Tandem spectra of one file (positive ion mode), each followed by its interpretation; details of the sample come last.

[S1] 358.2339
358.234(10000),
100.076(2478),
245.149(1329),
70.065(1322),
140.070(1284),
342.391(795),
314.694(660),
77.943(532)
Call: Low-mass fragments fit 140.070 C7H10NO2+, 100.076 C5H10NO+, 70.065 C4H8N+. Commonly read as 70.065 (proline immonium), though other structures fit. Candidate ion formulas, none certain: C17H32N3O5+ (score 0.39, explains 67%). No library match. Retention 1.5 min.

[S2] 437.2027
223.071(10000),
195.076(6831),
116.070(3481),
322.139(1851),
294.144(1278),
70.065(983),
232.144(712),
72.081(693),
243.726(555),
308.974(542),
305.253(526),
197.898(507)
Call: Best ion formula, uncertain: C20H29N4O7+. Confidence 0.58. Retention 2.1 min.

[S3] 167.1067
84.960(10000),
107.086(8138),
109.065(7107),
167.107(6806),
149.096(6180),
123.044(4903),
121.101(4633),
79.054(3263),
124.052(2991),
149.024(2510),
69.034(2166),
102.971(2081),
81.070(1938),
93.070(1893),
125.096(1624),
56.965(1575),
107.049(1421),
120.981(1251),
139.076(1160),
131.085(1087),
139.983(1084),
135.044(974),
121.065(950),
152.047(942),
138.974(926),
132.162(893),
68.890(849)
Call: Precursor loses H2O to 149.096, C2H2O to 125.096, CH2O2 to 121.101, C2H4O2 to 107.086. The ion is C10H15O2+. Confidence 1.00. Retention 1.9 min.

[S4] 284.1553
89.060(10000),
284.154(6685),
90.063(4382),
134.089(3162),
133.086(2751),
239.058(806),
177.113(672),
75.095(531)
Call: No formula scored well. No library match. Retention 1.4 min.

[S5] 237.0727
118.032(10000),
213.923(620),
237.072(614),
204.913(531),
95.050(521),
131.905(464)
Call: Low-mass fragments fit 95.050 C6H7O+. Candidate ion formulas, none certain: C8H17N2O2S2+ (score 0.34, explains 64%). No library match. Retention 1.7 min.

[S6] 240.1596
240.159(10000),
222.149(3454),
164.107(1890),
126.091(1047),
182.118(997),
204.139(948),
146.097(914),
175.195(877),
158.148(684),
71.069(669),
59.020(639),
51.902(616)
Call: Precursor loses H2O to 222.149, 2 H2O to 204.139. Ion C13H22NO3+, likely [M+H]+ of C13H21NO3; structure open. Confidence 0.84. Retention 0.6 min.

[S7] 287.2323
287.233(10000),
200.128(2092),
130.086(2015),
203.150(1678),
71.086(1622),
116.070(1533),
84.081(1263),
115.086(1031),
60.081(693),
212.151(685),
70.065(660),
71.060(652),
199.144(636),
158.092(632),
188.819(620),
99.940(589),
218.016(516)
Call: Ion C15H31N2O3+, likely [M+H]+ of C15H30N2O3; structure open. This scan alone may not settle the call. Confidence 0.82. Retention 1.4 min.

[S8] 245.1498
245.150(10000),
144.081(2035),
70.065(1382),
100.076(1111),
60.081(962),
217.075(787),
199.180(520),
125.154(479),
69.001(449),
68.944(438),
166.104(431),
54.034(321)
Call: Best ion formula, uncertain: C11H21N2O4+. Confidence 0.52. Retention 1.1 min.

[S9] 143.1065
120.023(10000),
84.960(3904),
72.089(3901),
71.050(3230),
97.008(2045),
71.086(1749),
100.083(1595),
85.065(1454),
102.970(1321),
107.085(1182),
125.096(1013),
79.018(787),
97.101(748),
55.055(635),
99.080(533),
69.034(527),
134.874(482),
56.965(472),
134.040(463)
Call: Precursor loses H2O to 125.096, 2 H2O to 107.085. The ion is C8H15O2+. Much of the strong signal is not assigned to this ion. Retention 1.6 min.

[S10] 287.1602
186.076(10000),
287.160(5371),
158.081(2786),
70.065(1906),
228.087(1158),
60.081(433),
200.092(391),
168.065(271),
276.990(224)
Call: Precursor loses C3H9N to 228.087. Low-mass fragments fit 158.081 C7H12NO3+, 70.065 C4H8N+. Commonly read as 70.065 (proline immonium), though other structures fit. Candidate ion formulas, none certain: C13H23N2O5+ (score 0.86, explains 77%). If right, neutral C13H22N2O5, [M+H]+. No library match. Retention 0.5 min.

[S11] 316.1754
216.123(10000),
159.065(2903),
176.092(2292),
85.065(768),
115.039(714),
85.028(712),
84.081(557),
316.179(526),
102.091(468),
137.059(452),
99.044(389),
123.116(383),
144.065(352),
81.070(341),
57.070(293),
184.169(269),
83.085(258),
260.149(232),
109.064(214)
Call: Best ion formula, uncertain: C15H26NO6+. This ion alone may not settle the call. Confidence 0.78. Retention 1.3 min.

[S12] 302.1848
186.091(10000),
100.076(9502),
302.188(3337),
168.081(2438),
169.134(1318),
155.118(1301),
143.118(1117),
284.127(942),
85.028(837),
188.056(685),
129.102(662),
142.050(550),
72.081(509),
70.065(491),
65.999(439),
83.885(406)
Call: Ion C17H24N3O2+, likely [M+H]+ of C17H23N3O2; structure open. Confidence 0.82. Retention 2.1 min.

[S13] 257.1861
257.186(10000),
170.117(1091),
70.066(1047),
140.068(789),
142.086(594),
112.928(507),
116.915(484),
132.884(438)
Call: Best ion formula, uncertain: C13H25N2O3+. Confidence 0.71. Retention 1.2 min.

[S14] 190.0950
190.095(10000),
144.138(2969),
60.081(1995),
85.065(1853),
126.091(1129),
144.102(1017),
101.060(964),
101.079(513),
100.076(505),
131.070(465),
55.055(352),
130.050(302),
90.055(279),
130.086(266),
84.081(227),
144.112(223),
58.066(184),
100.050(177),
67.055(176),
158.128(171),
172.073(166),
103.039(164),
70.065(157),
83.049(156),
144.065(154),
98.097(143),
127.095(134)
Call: Ion C8H13N3NaO+, likely [M+Na]+ of C8H13N3O; structure open. This ion alone may not settle the call. Confidence 0.92. Retention 0.4 min.

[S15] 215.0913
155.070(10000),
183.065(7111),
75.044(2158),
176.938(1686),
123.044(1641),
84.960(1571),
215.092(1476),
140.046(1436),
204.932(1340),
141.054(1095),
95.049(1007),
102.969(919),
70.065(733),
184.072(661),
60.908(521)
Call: Precursor loses CH4O to 183.065, C2H4O2 to 155.070. Ion C10H15O5+, likely [M+H]+ of C10H14O5; structure open. Likely class: Organooxygen compounds. Confidence 0.85. Retention 2.0 min.
Candidates for C10H14O5 [M+H]+, with the chance of each: 2,4,4,5-tetramethoxycyclohexa-2,5-dien-1-one, COC1=CC(OC)(OC)C(OC)=CC1=O (0.07) | 2,3,4,4-tetramethoxycyclohexa-2,5-dien-1-one, COC1=C(OC)C(OC)(OC)C=CC1=O (0.04) | none of these (0.89)

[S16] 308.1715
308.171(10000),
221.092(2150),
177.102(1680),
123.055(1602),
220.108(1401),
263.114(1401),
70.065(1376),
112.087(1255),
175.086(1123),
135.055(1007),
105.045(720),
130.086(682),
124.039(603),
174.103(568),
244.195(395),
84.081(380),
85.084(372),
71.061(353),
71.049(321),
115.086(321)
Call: Precursor loses C2H7N to 263.114. Ion C14H22N5O3+, likely [M+H]+ of C14H21N5O3; structure open. Likely class: Carboxylic acids and derivatives. Confidence 0.86. Retention 1.4 min.
Candidates for C14H21N5O3 [M+H]+, with the chance of each: CN(C)C(=N)NCCCC(NC(=O)c1ccccn1)C(=O)O (in silico) (0.13) | none of these (0.87)

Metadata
Source given for the study: environmental samples
Instrument: Q Exactive
Method: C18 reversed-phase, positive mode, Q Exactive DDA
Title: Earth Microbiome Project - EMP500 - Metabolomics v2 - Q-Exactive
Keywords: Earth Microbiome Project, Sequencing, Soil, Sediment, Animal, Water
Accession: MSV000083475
